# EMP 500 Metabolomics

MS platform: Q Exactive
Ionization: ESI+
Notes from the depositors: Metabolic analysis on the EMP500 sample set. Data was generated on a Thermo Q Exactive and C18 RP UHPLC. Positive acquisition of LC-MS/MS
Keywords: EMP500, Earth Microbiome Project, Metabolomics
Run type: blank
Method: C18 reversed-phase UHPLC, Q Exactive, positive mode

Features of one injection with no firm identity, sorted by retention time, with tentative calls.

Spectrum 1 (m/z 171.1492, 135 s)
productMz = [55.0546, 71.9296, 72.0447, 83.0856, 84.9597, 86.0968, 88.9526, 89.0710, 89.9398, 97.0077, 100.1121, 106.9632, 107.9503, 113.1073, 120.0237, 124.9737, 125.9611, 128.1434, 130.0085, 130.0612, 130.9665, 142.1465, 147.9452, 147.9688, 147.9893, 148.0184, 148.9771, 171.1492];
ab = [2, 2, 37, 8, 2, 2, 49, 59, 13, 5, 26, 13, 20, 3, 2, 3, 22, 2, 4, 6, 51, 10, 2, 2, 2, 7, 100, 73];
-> Ion C9H19N2O+, likely [M+H]+ of C9H18N2O; structure open. Some main peaks are unassigned, so the spectrum may be mixed.

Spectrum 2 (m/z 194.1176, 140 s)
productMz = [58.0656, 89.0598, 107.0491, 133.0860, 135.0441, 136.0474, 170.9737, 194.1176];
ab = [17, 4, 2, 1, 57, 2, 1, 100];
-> Ion C11H16NO2+, likely [M]+ of C11H16NO2; structure open.
Fragment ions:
m/z 194.1176 precursor
m/z 135.0441 C8H7O2+ (loss of C3H9N)
m/z 107.0491 C7H7O+ (loss of C4H9NO)
m/z 58.0656 C3H8N+ (loss of C8H8O2)
Ranked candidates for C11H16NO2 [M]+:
(4-carboxyphenyl)methyl-trimethylazanium, C[N+](C)(C)Cc1ccc(C(=O)O)cc1: 57%
(3-carboxyphenyl)methyl-trimethylazanium, C[N+](C)(C)Cc1cccc(C(=O)O)c1: 6%
none of these: 37%

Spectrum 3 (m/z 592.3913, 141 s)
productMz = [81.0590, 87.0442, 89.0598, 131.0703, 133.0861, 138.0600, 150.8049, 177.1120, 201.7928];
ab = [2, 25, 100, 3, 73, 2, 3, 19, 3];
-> Ion C26H58NO13+, likely [M+NH4]+ of C26H54O13; structure open.
Fragment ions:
m/z 177.1120 C8H17O4+
m/z 133.0861 C6H13O3+
m/z 89.0598 C4H9O2+
m/z 87.0442 C4H7O2+
Ranked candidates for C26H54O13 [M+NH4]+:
CCOCCOCCOCCOCCOCCOCCOCCOCCOCCOCCOCCOCCO: 43%
OCCOCCOCCOCCOCCOCCCCOCCOCCOCCOCCOCCOCCO: 5%
none of these: 52%

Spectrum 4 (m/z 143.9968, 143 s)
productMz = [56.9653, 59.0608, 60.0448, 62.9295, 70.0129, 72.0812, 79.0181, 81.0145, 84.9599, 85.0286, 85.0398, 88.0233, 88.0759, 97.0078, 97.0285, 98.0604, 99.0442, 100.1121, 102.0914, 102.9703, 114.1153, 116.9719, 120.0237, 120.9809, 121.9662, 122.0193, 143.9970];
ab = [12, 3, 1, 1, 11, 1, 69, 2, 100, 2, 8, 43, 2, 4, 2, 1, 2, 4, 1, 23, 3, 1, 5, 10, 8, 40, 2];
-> Fragments with one fitting formula: 79.0181 C5H3O+.

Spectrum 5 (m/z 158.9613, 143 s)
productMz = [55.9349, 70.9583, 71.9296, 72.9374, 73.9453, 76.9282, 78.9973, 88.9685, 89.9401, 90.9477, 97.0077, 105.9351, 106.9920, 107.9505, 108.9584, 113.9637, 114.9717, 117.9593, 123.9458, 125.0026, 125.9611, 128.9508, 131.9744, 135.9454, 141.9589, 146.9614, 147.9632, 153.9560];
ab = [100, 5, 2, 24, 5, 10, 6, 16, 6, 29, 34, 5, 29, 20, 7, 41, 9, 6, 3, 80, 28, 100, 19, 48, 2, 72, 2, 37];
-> Reads as inorganic or metal-containing ion.

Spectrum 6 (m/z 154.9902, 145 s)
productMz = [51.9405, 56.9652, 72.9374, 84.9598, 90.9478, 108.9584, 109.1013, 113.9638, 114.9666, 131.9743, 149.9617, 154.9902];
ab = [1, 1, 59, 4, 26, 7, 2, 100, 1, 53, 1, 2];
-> Reads as inorganic or metal-containing ion.

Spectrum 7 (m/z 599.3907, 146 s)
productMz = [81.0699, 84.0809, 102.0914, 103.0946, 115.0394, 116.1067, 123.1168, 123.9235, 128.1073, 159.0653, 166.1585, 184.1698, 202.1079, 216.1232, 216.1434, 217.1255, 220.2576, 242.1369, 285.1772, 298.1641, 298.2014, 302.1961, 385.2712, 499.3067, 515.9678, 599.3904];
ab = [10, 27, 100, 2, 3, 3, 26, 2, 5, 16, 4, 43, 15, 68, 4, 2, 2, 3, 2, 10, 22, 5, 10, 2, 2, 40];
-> Fragments with one fitting formula: 128.1073 C7H14NO+, 123.1168 C9H15+, 84.0809 C5H10N+, 81.0699 C6H9+. Often a marker: 84.0809 (lysine or pipecolate immonium); isomers are possible. Tentative formulas, best first: C31H55N2O9+ (score 0.40, explains 91%).

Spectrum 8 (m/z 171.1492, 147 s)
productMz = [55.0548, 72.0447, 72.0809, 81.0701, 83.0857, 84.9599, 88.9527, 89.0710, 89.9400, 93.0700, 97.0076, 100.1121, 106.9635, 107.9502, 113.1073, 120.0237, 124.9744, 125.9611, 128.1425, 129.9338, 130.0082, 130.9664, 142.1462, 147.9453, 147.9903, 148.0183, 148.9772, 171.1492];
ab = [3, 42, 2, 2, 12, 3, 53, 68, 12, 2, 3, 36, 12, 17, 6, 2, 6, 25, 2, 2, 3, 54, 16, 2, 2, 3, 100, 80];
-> Ion C9H19N2O+, likely [M+H]+ of C9H18N2O; structure open. Some main peaks are unassigned, so the spectrum may be mixed.

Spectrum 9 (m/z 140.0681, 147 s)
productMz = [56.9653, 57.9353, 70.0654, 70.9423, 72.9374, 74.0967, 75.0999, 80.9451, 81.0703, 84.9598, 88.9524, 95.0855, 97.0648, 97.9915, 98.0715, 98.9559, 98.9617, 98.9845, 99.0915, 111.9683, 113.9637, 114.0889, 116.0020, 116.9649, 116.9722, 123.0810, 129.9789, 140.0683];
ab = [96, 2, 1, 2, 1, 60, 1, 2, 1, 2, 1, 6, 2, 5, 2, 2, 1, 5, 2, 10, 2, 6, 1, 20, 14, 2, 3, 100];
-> Tentative composition C5H11NNaO2+. This spectrum alone may not be enough to confirm it. Some main peaks are unassigned, so the spectrum may be mixed.

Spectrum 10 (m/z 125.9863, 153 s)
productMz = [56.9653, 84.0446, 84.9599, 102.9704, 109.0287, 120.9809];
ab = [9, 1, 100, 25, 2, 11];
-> Likely calcium adduct ion: CaC3H4NO2+.

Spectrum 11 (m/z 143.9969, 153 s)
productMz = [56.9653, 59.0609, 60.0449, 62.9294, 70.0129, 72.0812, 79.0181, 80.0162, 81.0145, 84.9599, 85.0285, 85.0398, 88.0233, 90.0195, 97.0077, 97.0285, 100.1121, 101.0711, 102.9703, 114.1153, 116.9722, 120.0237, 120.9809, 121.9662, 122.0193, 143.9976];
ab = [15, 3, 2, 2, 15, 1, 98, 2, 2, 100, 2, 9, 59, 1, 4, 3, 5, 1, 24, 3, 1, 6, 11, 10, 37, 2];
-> Fragments with one fitting formula: 79.0181 C5H3O+.

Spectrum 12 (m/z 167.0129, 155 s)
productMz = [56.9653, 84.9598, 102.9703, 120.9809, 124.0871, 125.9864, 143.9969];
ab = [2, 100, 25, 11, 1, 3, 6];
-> Reads as inorganic or metal-containing ion.

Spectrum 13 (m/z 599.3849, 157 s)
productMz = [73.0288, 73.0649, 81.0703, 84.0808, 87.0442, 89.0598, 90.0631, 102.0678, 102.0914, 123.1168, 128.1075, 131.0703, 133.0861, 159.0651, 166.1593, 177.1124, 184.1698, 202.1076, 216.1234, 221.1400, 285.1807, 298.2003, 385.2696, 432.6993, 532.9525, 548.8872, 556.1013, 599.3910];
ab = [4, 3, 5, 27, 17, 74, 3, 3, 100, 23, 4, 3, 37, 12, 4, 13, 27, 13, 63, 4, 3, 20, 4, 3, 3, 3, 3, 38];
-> Fragments with one fitting formula: 133.0861 C6H13O3+, 123.1168 C9H15+, 102.0914 C5H12NO+, 89.0598 C4H9O2+, 87.0442 C4H7O2+, 84.0808 C5H10N+. Often a marker: 133.0861 (polyethylene glycol unit), 89.0598 (polyethylene glycol unit), 84.0808 (lysine or pipecolate immonium); isomers are possible.

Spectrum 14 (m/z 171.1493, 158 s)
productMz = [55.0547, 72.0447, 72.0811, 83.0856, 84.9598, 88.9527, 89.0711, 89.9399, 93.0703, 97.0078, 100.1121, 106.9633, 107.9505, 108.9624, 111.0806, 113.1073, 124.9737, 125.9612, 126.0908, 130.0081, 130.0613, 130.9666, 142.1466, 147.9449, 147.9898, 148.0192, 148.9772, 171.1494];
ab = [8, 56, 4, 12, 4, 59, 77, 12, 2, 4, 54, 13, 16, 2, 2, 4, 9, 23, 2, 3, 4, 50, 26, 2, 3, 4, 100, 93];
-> Ion C9H19N2O+, likely [M+H]+ of C9H18N2O; structure open.

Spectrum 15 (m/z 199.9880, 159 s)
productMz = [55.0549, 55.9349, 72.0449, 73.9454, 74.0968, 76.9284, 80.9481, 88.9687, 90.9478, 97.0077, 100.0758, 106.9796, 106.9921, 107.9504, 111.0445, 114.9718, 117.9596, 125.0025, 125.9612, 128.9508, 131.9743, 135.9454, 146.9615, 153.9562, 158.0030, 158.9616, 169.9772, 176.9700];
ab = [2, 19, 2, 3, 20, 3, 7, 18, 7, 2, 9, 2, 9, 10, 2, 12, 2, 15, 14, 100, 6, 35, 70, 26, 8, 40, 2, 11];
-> Reads as inorganic or metal-containing ion.

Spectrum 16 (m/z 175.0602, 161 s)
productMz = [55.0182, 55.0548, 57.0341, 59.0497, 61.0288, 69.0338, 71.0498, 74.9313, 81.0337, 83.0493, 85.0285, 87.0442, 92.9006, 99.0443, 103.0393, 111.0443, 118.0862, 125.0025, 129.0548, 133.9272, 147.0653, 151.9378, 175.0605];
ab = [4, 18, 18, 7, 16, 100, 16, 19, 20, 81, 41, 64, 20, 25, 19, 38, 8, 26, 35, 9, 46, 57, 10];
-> Ion C7H11O5+, likely [M+H]+ of C7H10O5; structure open.
Fragment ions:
m/z 175.0605 precursor
m/z 147.0653 C6H11O4+ (loss of CO)
m/z 129.0548 C6H9O3+ (loss of CH2O2)
m/z 111.0443 C6H7O2+ (loss of CH2O2 + H2O)
m/z 103.0393 C4H7O3+ (loss of C3H4O2)
m/z 99.0443 C5H7O2+ (loss of C2H4O3)
m/z 87.0442 C4H7O2+ (loss of C3H4O3)
m/z 85.0285 C4H5O2+ (loss of C3H6O3)
m/z 83.0493 C5H7O+ (loss of C2H4O4)
m/z 81.0337 C5H5O+ (loss of C2H6O4)
m/z 71.0498 C4H7O+ (loss of C3H4O4)
m/z 69.0338 C4H5O+ (loss of C3H6O4)
m/z 61.0288 C2H5O2+ (loss of C5H6O3)
m/z 59.0497 C3H7O+ (loss of C4H4O4)
m/z 57.0341 C3H5O+ (loss of C4H6O4)
m/z 55.0548 C4H7+ (loss of C3H4O5)
Ranked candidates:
O=COC1COC2C(O)COC12 as [M+H]+: 41%
[2-(3,4-dihydroxyoxolan-2-yl)-2-hydroxyethyl] formate, O=COCC(O)C1OCC(O)C1O as [M+H-H2O]+: 6%
3,5,10,11-tetraoxatricyclo[6.2.1.02,6]undecan-7-ol, OC1C2COC(O2)C2OCOC12 as [M+H]+: 6%
none of these: 47%

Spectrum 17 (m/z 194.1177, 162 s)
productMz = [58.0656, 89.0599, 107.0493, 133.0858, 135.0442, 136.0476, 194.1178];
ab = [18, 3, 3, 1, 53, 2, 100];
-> Ion C11H16NO2+, likely [M]+ of C11H16NO2; structure open.
Fragment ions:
m/z 194.1178 precursor
m/z 135.0442 C8H7O2+ (loss of C3H9N)
m/z 107.0493 C7H7O+ (loss of C4H9NO)
m/z 58.0656 C3H8N+ (loss of C8H8O2)
Ranked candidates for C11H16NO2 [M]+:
(4-carboxyphenyl)methyl-trimethylazanium, C[N+](C)(C)Cc1ccc(C(=O)O)cc1: 57%
(3-carboxyphenyl)methyl-trimethylazanium, C[N+](C)(C)Cc1cccc(C(=O)O)c1: 6%
none of these: 37%

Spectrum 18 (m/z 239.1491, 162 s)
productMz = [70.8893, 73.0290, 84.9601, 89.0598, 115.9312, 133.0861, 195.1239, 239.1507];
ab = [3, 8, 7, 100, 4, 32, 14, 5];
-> Likely pentaethylene glycol, OCCOCCOCCOCCOCCO (C10H22O6, [M+H]+).
Fragment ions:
m/z 239.1507 precursor
m/z 195.1239 C8H19O5+ (loss of C2H4O)
m/z 133.0861 C6H13O3+ (piece *CCOCCOCCO)
m/z 89.0598 C4H9O2+ (piece *CCOCCO)
m/z 73.0290 C3H5O2+ (loss of C7H18O4)
Ranked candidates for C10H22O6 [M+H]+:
pentaethylene glycol, OCCOCCOCCOCCOCCO: 86%
none of these: 14%

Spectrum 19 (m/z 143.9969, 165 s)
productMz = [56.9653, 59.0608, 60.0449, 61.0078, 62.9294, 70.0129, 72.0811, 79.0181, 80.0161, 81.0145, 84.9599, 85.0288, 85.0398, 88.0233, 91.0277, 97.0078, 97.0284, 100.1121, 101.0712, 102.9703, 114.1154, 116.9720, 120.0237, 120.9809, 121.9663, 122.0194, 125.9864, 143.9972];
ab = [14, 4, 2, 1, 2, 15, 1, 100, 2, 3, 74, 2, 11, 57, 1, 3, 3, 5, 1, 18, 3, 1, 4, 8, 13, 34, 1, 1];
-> Fragments with one fitting formula: 79.0181 C5H3O+.
